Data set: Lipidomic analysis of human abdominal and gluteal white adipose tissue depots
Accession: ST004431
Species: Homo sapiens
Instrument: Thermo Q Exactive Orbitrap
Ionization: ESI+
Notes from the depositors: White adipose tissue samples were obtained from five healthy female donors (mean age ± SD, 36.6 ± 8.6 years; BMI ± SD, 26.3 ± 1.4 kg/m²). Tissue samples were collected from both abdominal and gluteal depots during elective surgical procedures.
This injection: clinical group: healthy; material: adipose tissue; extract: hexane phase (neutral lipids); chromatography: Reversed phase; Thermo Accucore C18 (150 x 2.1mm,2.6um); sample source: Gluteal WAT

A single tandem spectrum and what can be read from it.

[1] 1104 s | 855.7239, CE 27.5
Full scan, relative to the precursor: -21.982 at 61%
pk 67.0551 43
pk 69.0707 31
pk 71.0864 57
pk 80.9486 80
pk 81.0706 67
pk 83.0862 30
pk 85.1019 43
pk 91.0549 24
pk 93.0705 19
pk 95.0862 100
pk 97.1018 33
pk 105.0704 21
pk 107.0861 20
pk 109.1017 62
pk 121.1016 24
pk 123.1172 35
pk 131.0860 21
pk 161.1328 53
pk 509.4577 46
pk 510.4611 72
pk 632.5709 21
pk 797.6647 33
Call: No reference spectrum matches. No formula scored well. By mass alone: 161.1328 C12H17+, 131.0860 C10H11+, 109.1017 C8H13+, 107.0861 C8H11+, 105.0704 C8H9+, 97.1018 C7H13+, 95.0862 C7H11+, 93.0705 C7H9+, 91.0549 C7H7+, 85.1019 C6H13+, 83.0862 C6H11+, 81.0706 C6H9+, 71.0864 C5H11+, 69.0707 C5H9+, 67.0551 C5H7+. Possible markers: 91.0549 (benzyl or tropylium).
